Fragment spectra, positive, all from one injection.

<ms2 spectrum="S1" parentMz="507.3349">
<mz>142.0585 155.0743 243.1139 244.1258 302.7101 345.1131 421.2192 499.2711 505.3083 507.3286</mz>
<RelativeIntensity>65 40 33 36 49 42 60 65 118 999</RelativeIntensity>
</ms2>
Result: Tentative composition C29H47O7+. This scan alone may not settle the call. Retention 453 s.

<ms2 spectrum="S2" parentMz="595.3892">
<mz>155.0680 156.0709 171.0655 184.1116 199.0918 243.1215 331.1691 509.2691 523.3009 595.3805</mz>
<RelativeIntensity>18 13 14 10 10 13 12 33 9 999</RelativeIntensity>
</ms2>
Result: Tentative composition C33H55O9+. Retention 456 s.

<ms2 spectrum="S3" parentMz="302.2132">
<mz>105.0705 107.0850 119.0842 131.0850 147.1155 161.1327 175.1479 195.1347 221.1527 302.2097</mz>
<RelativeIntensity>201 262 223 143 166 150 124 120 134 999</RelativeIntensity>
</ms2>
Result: Tentative composition C19H28NO2+. This scan alone may not settle the call. Retention 534 s.
Peak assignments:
302.2097 C19H28NO2+ precursor
221.1527 C14H21O2+
175.1479 C13H19+
161.1327 C12H17+
147.1155 C11H15+
131.0850 C10H11+
119.0842 C9H11+
107.0850 C8H11+
105.0705 C8H9+

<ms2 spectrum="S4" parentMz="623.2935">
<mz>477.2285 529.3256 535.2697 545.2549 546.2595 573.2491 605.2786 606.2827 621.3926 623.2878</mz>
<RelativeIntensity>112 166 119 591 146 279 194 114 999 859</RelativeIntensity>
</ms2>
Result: Ion C36H39N4O6+, likely [M+H]+ of C36H38N4O6; structure open. This scan alone may not settle the call. Retention 636 s.
Peak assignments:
623.2878 C36H39N4O6+ precursor
605.2786 C36H37N4O5+
573.2491 C35H33N4O4+
545.2549 C34H33N4O3+
535.2697 C33H35N4O3+
477.2285 C30H29N4O2+

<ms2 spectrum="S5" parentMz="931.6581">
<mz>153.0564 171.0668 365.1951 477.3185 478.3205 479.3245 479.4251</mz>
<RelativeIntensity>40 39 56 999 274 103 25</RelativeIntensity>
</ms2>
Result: Tentative composition C52H92NaO12+. This ion alone may not settle the call. Retention 674 s.

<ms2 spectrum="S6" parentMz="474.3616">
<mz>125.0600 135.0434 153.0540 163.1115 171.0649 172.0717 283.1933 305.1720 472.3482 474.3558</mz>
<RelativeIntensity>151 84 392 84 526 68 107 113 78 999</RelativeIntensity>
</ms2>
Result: Tentative composition C29H48NO4+. This scan alone may not settle the call. Retention 678 s.
Peak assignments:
474.3558 C29H48NO4+ precursor
305.1720 C18H25O4+
171.0649 C8H11O4+
163.1115 C11H15O+
153.0540 C8H9O3+
135.0434 C8H7O2+
125.0600 C7H9O2+

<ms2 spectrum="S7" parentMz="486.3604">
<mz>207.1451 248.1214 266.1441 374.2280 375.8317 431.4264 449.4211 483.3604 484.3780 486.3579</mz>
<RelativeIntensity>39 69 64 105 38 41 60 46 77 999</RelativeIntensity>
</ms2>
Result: Tentative composition C28H49NNaO4+. This ion alone may not settle the call. Retention 689 s.

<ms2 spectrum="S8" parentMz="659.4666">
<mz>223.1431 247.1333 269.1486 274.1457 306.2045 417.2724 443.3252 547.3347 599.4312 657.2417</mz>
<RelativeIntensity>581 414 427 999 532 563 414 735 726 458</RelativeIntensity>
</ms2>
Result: Tentative composition C36H64N2NaO7+. The call may need more than this one scan. Retention 696 s.
Peak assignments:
599.4312 C35H60NaO6+
547.3347 C28H48N2NaO7+
274.1457 C16H20NO3+

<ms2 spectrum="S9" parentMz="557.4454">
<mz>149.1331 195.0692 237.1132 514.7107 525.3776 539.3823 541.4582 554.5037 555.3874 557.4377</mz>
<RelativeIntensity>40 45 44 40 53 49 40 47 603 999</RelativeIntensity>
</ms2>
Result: Tentative composition C30H62NaO7+. This ion alone may not settle the call. Retention 696 s.

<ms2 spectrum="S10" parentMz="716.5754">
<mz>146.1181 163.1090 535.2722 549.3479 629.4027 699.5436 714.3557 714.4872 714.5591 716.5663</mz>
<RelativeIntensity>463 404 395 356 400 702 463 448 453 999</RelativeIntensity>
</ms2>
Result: Tentative composition C40H78NO9+. This scan alone may not settle the call. Retention 706 s.

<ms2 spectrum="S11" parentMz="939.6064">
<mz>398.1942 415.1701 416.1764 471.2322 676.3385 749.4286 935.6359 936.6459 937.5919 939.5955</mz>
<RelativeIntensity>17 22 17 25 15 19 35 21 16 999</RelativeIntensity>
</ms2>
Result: Ion C56H84NaO10+, likely [M+Na]+ of C56H84O10; structure open. This scan alone may not settle the call. Retention 712 s.
Structure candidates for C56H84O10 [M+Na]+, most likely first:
CC(C)(C)c1cc(CCC(=O)OCC(CO)(COC(=O)CCc2cc(C(C)(C)C)c(O)c(C(C)(C)C)c2)COC(=O)CCc2cc(C(C)(C)C)c(O)c(C(C)(C)C)c2)cc(C(C)(C)C)c1O 31%
COCC(COC(=O)CCc1cc(C(C)C)c(O)c(C(C)(C)C)c1)(COC(=O)CCc1cc(C(C)(C)C)c(O)c(C(C)(C)C)c1)COC(=O)CCc1cc(C(C)(C)C)c(O)c(C(C)(C)C)c1 5%
none of these 64%

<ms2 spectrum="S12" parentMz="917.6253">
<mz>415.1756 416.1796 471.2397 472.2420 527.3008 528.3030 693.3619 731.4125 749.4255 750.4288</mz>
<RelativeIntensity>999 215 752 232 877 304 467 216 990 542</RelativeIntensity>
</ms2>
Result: [M+H]+ of C56H84O10; best candidate, uncertain: CC(C)(C)c1cc(CCC(=O)OCC(CO)(COC(=O)CCc2cc(C(C)(C)C)c(O)c(C(C)(C)C)c2)COC(=O)CCc2cc(C(C)(C)C)c(O)c(C(C)(C)C)c2)cc(C(C)(C)C)c1O. Retention 713 s.
Peak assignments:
749.4255 C44H61O10+
731.4125 C44H59O9+
693.3619 C40H53O10+
527.3008 C31H43O7+
471.2397 C27H35O7+
415.1756 C23H27O7+
Structure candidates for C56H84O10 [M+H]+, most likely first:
CC(C)(C)c1cc(CCC(=O)OCC(CO)(COC(=O)CCc2cc(C(C)(C)C)c(O)c(C(C)(C)C)c2)COC(=O)CCc2cc(C(C)(C)C)c(O)c(C(C)(C)C)c2)cc(C(C)(C)C)c1O 66%
none of these 34%

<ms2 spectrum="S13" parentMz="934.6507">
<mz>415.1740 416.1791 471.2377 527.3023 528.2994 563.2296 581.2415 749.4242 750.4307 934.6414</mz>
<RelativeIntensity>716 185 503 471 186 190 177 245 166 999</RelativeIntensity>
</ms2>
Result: Tentative composition C56H88NO10+. This ion alone may not settle the call. Retention 713 s.
Peak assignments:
934.6414 C56H88NO10+ precursor
749.4242 C44H61O10+
581.2415 C32H37O10+
528.2994 C30H42NO7+
527.3023 C31H43O7+

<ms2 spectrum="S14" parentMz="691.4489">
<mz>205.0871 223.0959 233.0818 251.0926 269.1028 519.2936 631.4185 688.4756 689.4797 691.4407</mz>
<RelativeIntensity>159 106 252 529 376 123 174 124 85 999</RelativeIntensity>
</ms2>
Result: Tentative composition C37H64NaO10+. Retention 717 s.
Peak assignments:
691.4407 C37H64NaO10+ precursor
631.4185 C35H60NaO8+
519.2936 C27H44NaO8+
251.0926 C13H15O5+
233.0818 C13H13O4+
205.0871 C12H13O3+

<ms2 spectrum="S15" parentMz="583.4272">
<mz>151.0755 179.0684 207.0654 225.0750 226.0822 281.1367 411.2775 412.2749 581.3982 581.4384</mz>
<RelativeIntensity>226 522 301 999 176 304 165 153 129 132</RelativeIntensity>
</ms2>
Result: Tentative composition C33H59O8+. This ion alone may not settle the call. Retention 719 s.
Peak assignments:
411.2775 C23H39O6+
281.1367 C15H21O5+
225.0750 C11H13O5+
207.0654 C11H11O4+
179.0684 C10H11O3+
151.0755 C9H11O2+

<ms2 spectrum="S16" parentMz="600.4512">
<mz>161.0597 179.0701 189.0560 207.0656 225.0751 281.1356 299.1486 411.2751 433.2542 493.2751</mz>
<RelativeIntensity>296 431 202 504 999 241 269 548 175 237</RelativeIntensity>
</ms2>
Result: Tentative composition C33H62NO8+. This ion alone may not settle the call. Retention 721 s.
Peak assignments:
411.2751 C23H39O6+
299.1486 C15H23O6+
225.0751 C11H13O5+
207.0656 C11H11O4+
189.0560 C11H9O3+
179.0701 C10H11O3+
161.0597 C10H9O2+

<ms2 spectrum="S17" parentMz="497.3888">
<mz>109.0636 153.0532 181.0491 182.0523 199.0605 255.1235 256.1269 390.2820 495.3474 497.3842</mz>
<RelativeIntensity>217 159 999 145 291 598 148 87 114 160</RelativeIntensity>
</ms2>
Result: Ion C29H53O6+, likely [M+H]+ of C29H52O6; structure open. Retention 731 s.
Peak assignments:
497.3842 C29H53O6+ precursor
255.1235 C13H19O5+
199.0605 C9H11O5+
181.0491 C9H9O4+
153.0532 C8H9O3+
109.0636 C7H9O+

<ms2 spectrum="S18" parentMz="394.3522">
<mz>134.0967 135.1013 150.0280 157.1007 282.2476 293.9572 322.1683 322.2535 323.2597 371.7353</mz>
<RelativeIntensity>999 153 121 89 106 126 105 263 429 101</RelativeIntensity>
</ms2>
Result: [M+H]+ of C28H43N; best candidate, uncertain: DODPA, CC(C)(C)CC(C)(C)c1ccc(Nc2ccc(C(C)(C)CC(C)(C)C)cc2)cc1. Likely class: Benzene and substituted derivatives. Retention 743 s.
Peak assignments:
322.2535 C23H32N+
157.1007 C12H13+
134.0967 C9H12N+
Structure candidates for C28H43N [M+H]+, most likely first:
DODPA, CC(C)(C)CC(C)(C)c1ccc(Nc2ccc(C(C)(C)CC(C)(C)C)cc2)cc1 67%
CCCCCC(C)(C)c1ccc(Nc2ccc(C(C)(C)CCCCC)cc2)cc1 12%
CCC(C)(C)C(C)(C)c1ccc(Nc2ccc(C(C)(C)C(C)(C)CC)cc2)cc1 4%
none of these 17%

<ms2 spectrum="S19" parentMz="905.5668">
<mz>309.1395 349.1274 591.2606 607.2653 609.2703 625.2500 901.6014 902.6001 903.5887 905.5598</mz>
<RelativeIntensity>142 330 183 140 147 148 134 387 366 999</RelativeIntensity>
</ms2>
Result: Tentative composition C55H75N4O7+. The selected precursor is its M+2 isotope peak. Retention 746 s.

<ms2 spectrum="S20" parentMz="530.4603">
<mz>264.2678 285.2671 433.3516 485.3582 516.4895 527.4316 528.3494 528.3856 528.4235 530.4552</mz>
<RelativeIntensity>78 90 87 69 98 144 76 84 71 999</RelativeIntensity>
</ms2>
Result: Tentative composition C32H61NNaO3+. This ion alone may not settle the call. Retention 752 s.

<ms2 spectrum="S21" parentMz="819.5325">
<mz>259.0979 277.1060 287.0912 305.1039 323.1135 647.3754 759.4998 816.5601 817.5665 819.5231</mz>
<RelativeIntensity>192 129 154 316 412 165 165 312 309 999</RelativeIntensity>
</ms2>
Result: Ion C44H76NaO12+, likely [M+Na]+ of C44H76O12; structure open. Retention 754 s.
Peak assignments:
819.5231 C44H76NaO12+ precursor
759.4998 C42H72NaO10+
647.3754 C34H56NaO10+
305.1039 C16H17O6+
259.0979 C15H15O4+

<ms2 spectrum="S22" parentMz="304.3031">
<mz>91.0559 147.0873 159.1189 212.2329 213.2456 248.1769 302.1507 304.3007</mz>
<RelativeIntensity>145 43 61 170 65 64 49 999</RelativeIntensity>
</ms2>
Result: Ion formula C21H38N+; adduct and structure open. This scan alone may not settle the call. Retention 762 s.

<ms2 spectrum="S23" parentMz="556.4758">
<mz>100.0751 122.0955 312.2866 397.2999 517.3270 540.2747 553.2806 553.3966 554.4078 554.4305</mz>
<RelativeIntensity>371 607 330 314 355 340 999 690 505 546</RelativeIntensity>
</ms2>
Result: Ion formula C34H63NNaO3+; adduct and structure open. This ion alone may not settle the call. Retention 771 s.

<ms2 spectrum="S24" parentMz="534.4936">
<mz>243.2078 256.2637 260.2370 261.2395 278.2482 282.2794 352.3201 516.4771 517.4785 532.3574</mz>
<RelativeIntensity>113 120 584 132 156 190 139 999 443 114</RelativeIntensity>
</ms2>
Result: A weak lead: Cer 34:3;O2, C34H63NO3, [M+H]+. Retention 772 s.
Peak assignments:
516.4771 C34H62NO2+
352.3201 C22H42NO2+
282.2794 C18H36NO+
278.2482 C18H32NO+
260.2370 C18H30N+
256.2637 C16H34NO+

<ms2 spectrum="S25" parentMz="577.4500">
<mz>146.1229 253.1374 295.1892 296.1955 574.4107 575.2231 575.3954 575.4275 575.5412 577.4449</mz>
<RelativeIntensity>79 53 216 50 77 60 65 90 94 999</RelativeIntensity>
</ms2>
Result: Tentative composition C35H61O6+. This scan alone may not settle the call. Retention 779 s.

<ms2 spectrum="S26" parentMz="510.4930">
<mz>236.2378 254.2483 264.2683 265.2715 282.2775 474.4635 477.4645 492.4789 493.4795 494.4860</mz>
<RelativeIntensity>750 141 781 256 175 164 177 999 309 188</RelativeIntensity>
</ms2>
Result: A weak lead: Cer 32:1;O2, C32H63NO3, [M+H]+. Retention 782 s.
Peak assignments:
492.4789 C32H62NO2+
474.4635 C32H60NO+
282.2775 C18H36NO+
264.2683 C18H34N+
254.2483 C16H32NO+
236.2378 C16H30N+

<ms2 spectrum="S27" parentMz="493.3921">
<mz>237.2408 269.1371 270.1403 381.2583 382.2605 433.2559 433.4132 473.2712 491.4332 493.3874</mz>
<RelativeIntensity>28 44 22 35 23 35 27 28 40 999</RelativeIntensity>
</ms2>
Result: Tentative composition C28H54NaO5+. This scan alone may not settle the call. Retention 783 s.

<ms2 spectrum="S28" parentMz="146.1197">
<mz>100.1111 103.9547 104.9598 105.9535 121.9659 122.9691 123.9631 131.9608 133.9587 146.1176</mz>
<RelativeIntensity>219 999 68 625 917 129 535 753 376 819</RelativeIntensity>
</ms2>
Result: Likely inorganic or metal-containing ion. Retention 790 s.

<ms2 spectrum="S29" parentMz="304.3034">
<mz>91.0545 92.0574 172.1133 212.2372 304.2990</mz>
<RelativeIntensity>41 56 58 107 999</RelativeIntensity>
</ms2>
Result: Tentative composition C21H38N+. This scan alone may not settle the call. Retention 796 s.
Peak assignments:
304.2990 C21H38N+ precursor
212.2372 C14H30N+
91.0545 C7H7+

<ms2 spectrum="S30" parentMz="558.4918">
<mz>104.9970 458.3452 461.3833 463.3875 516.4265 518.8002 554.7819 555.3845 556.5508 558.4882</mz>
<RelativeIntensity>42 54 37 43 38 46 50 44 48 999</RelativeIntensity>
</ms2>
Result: Ion formula C34H65NNaO3+; adduct and structure open. This ion alone may not settle the call. Retention 802 s.

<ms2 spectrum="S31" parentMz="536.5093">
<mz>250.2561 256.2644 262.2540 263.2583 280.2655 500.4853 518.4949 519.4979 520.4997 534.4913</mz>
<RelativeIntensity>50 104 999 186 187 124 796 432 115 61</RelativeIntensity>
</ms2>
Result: A weak lead: Cer 34:2;O2, C34H65NO3, [M+H]+. Retention 802 s.
Peak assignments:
518.4949 C34H64NO2+
500.4853 C34H62NO+
280.2655 C18H34NO+
262.2540 C18H32N+
256.2644 C16H34NO+

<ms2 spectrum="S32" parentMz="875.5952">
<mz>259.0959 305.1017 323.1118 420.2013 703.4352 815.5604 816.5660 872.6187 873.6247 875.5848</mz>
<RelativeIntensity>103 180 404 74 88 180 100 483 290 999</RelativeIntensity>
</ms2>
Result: Tentative composition C48H84NaO12+. Retention 806 s.
Peak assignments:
875.5848 C48H84NaO12+ precursor
815.5604 C46H80NaO10+
703.4352 C38H64NaO10+

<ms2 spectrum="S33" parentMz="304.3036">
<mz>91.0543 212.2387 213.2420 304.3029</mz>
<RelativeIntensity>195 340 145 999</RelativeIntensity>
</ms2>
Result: Tentative composition C21H38N+. Retention 826 s.
Peak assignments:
304.3029 C21H38N+ precursor
212.2387 C14H30N+
91.0543 C7H7+

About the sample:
Organism: Cyanobacteria
MS platform: maXis
Preparation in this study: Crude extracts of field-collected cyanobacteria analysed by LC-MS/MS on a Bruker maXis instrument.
Method: maXis LC-MS/MS
Material: field-collected marine cyanobacteria crude extract
Project: Marine Cyanobacteria of Panamanian and Red Sea Origin
Keywords: cyanobacteria
